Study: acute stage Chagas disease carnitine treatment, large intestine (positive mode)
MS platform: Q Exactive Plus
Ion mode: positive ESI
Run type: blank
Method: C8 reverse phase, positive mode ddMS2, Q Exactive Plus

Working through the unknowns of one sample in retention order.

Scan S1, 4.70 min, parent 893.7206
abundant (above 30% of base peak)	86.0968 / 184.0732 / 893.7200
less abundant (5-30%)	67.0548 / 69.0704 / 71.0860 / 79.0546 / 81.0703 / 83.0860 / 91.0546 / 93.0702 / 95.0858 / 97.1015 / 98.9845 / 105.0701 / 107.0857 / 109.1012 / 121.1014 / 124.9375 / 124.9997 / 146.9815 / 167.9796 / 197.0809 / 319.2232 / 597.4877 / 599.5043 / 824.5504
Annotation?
By mass alone: 109.1012 C8H13+, 107.0857 C8H11+, 105.0701 C8H9+, 97.1015 C7H13+, 95.0858 C7H11+, 93.0702 C7H9+, 91.0546 C7H7+, 86.0968 C5H12N+, 83.0860 C6H11+, 81.0703 C6H9+, 79.0546 C6H7+, 71.0860 C5H11+, 69.0704 C5H9+, 67.0548 C5H7+. No formula scored well. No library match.

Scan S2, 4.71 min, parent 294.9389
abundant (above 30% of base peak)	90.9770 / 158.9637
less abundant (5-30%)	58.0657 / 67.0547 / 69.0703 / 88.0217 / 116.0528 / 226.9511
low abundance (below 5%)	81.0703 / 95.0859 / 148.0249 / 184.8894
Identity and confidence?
Likely salt cluster ion: C4H4O8Na5+. Estimated probability 0.94.

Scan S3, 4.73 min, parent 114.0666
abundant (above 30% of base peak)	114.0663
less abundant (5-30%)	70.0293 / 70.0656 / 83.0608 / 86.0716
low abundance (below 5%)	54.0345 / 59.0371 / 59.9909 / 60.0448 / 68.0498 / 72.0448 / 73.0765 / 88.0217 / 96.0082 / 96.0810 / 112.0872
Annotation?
Composition C4H8N3O+; not identified further.

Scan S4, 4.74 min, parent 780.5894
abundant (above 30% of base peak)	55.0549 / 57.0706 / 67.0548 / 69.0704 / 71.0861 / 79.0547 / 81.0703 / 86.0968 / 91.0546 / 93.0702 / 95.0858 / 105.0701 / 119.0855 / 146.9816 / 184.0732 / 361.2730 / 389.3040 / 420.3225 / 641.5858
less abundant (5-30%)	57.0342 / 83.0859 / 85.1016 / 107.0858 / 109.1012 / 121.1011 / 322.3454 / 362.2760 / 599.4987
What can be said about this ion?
Tentative composition C45H83NO7P+. A better scan would help confirm this. Estimated probability 0.75.
Peak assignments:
55.0549: C4H7+
57.0342: C3H5O+
57.0706: C4H9+
67.0548: C5H7+
69.0704: C5H9+
71.0861: C5H11+
79.0547: C6H7+
81.0703: C6H9+
83.0859: C6H11+
85.1016: C6H13+
86.0968: C5H12N+
91.0546: C7H7+
93.0702: C7H9+
95.0858: C7H11+
105.0701: C8H9+
107.0858: C8H11+
109.1012: C8H13+
119.0855: C9H11+
184.0732: C5H15NO4P+
641.5858: C43H77O3+

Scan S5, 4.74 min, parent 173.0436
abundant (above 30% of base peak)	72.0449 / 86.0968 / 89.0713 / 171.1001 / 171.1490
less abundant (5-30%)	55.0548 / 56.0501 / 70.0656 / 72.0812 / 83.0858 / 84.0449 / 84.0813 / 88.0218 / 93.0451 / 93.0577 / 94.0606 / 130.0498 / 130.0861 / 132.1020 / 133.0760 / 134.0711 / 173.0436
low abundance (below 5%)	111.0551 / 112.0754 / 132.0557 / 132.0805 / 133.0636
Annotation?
Tentative composition C6H6N4NaO+. Another ion of the same compound would help confirm this. Much of the strong signal is not assigned to this ion.

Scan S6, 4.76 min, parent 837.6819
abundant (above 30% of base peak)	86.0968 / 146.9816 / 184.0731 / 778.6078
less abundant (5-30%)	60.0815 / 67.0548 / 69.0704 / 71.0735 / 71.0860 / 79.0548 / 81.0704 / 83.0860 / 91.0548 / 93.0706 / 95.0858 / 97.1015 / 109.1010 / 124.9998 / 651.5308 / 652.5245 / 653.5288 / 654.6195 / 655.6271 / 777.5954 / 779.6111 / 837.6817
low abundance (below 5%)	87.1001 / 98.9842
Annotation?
Probably SM 42:1;O2, C47H95N2O6P, as [M+Na]+. Another ion of the same compound would help confirm this. Estimated probability 0.84.
Peak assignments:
60.0815: C3H10N+
67.0548: C5H7+
69.0704: C5H9+
71.0860: C5H11+
79.0548: C6H7+
81.0704: C6H9+
83.0860: C6H11+
86.0968: C5H12N+
91.0548: C7H7+
93.0706: C7H9+
95.0858: C7H11+
97.1015: C7H13+
109.1010: C8H13+
146.9816: C2H5NaO4P+
653.5288: C39H74O5P+
778.6078: C44H86NNaO6P+
837.6817: precursor

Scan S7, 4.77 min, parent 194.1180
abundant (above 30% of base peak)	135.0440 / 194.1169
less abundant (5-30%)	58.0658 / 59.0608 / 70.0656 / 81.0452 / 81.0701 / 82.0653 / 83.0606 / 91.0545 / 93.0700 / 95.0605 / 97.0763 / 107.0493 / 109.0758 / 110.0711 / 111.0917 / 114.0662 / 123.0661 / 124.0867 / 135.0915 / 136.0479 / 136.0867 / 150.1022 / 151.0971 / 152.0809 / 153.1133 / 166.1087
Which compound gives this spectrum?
C11H16NO2+; most likely C11H15NO2 as [M+H]+. No structure assigned.

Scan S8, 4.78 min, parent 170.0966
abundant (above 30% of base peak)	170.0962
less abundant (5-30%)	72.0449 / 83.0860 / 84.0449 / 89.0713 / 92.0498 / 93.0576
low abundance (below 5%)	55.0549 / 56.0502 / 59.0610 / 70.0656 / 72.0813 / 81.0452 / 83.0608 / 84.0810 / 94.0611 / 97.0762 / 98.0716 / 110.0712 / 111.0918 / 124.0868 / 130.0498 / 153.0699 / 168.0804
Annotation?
Composition C12H12N+; not identified further.

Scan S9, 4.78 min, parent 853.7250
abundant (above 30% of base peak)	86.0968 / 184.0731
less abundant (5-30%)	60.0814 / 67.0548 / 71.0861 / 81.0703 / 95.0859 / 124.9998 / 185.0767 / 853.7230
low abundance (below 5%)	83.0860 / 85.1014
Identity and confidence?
By mass alone: 95.0859 C7H11+, 86.0968 C5H12N+, 81.0703 C6H9+, 71.0861 C5H11+, 67.0548 C5H7+, 60.0814 C3H10N+. No formula scored well. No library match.

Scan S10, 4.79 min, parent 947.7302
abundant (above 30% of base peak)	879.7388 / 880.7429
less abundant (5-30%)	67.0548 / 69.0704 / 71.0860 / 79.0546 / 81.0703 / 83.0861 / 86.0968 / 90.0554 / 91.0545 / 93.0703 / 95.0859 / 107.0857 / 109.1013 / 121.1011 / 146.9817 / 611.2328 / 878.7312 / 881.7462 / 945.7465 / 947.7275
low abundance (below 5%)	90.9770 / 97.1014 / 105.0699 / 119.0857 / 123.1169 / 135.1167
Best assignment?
By mass alone: 109.1013 C8H13+, 107.0857 C8H11+, 95.0859 C7H11+, 93.0703 C7H9+, 91.0545 C7H7+, 90.0554 C3H8NO2+, 86.0968 C5H12N+, 83.0861 C6H11+, 81.0703 C6H9+, 79.0546 C6H7+, 71.0860 C5H11+, 69.0704 C5H9+, 67.0548 C5H7+. No formula scored well. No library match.

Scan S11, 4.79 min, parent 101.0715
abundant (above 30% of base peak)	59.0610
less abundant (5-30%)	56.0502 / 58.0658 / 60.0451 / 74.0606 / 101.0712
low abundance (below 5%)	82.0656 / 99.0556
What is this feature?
C4H9N2O+; most likely C4H8N2O as [M+H]+. No structure assigned. Estimated probability 0.81.
Peak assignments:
56.0502: C3H6N+
58.0658: C3H8N+
59.0610: C2H7N2+
60.0451: C2H6NO+
74.0606: C3H8NO+
101.0712: precursor

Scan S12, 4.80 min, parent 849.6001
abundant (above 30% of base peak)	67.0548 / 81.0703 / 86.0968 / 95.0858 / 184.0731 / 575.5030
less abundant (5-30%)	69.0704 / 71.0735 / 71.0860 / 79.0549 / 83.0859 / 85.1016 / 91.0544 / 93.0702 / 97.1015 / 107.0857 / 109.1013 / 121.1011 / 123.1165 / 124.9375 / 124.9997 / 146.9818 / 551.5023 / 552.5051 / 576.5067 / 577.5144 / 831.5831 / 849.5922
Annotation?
By mass alone: 123.1165 C9H15+, 109.1013 C8H13+, 107.0857 C8H11+, 97.1015 C7H13+, 95.0858 C7H11+, 93.0702 C7H9+, 91.0544 C7H7+, 86.0968 C5H12N+, 85.1016 C6H13+, 83.0859 C6H11+, 81.0703 C6H9+, 79.0549 C6H7+, 71.0860 C5H11+, 69.0704 C5H9+, 67.0548 C5H7+. No formula scored well. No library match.

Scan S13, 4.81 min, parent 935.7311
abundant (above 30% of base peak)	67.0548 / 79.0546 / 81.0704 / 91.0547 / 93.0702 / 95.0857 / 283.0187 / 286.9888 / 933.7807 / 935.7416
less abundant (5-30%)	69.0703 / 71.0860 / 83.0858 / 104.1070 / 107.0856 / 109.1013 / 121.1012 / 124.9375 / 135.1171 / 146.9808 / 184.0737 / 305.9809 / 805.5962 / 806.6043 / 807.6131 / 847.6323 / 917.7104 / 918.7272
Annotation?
Tentative composition C57H100NaO8+.
Peak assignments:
67.0548: C5H7+
69.0703: C5H9+
71.0860: C5H11+
79.0546: C6H7+
81.0704: C6H9+
83.0858: C6H11+
91.0547: C7H7+
93.0702: C7H9+
95.0857: C7H11+
107.0856: C8H11+
109.1013: C8H13+
135.1171: C10H15+
184.0737: C9H12O4+•
805.5962: C49H82NaO7+
806.6043: C49H83NaO7+•
807.6131: C49H84NaO7+
918.7272: C57H99NaO7+•
935.7416: precursor

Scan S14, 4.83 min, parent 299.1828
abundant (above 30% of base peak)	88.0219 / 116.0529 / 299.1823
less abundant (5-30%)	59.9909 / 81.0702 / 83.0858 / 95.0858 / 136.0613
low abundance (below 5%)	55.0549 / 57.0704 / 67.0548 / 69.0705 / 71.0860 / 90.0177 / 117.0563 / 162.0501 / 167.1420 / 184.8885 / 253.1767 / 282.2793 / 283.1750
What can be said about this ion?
By mass alone: 95.0858 C7H11+, 83.0858 C6H11+, 81.0702 C6H9+, 69.0705 C5H9+, 67.0548 C5H7+, 55.0549 C4H7+. No formula scored well. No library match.

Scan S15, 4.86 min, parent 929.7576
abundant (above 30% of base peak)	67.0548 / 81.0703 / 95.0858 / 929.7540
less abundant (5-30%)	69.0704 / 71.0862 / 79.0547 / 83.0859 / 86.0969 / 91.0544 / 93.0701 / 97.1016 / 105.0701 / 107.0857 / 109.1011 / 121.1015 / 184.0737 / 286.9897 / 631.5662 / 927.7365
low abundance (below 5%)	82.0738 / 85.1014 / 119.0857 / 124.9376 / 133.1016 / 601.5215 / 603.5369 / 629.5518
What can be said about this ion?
By mass alone: 133.1016 C10H13+, 119.0857 C9H11+, 109.1011 C8H13+, 107.0857 C8H11+, 105.0701 C8H9+, 97.1016 C7H13+, 95.0858 C7H11+, 93.0701 C7H9+, 91.0544 C7H7+, 86.0969 C5H12N+, 85.1014 C6H13+, 83.0859 C6H11+, 81.0703 C6H9+, 79.0547 C6H7+, 71.0862 C5H11+, 69.0704 C5H9+, 67.0548 C5H7+. Often a marker: 91.0544 (benzyl or tropylium); isomers are possible. No formula scored well. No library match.

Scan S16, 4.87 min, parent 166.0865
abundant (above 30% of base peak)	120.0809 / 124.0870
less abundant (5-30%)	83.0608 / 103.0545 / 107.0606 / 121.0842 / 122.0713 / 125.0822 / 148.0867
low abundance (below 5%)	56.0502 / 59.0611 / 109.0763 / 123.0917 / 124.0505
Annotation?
Likely Phenylalanine, NC(Cc1ccccc1)C(=O)O (C9H11NO2, [M+H]+). Class: Carboxylic acids and derivatives. Estimated probability 0.87.
Possible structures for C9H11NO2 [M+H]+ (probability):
Phenylalanine, NC(Cc1ccccc1)C(=O)O 87%
other 13%
Peak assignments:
56.0502: C3H6N+
103.0545: C8H7+
120.0809: C8H10N+ phenylalanine immonium

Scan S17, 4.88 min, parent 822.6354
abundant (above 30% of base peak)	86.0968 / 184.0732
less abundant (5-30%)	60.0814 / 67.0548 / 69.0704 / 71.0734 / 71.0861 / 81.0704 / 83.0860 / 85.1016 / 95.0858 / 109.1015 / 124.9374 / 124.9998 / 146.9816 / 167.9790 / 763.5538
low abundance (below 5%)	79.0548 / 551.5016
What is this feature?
Probably PC O-40:5, C48H88NO7P, as [M+H]+. Estimated probability 0.85.
Peak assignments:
60.0814: C3H10N+
67.0548: C5H7+
69.0704: C5H9+
71.0861: C5H11+
79.0548: C6H7+
81.0704: C6H9+
83.0860: C6H11+
85.1016: C6H13+
86.0968: C5H12N+
95.0858: C7H11+
109.1015: C8H13+
124.9998: C2H6O4P+
184.0732: C5H15NO4P+

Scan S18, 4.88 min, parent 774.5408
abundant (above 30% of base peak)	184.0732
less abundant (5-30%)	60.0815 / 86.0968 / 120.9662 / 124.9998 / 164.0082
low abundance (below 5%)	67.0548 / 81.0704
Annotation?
Tentative composition C45H77NO7P+. A better scan would help confirm this. Estimated probability 0.78.
Peak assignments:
60.0815: C3H10N+
67.0548: C5H7+
81.0704: C6H9+
86.0968: C5H12N+
124.9998: C2H6O4P+
184.0732: C5H15NO4P+

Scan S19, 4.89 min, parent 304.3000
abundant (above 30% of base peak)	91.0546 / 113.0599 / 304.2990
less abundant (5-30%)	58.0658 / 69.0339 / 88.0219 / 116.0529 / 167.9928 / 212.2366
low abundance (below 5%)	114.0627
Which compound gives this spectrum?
Composition C21H38N+; not identified further.
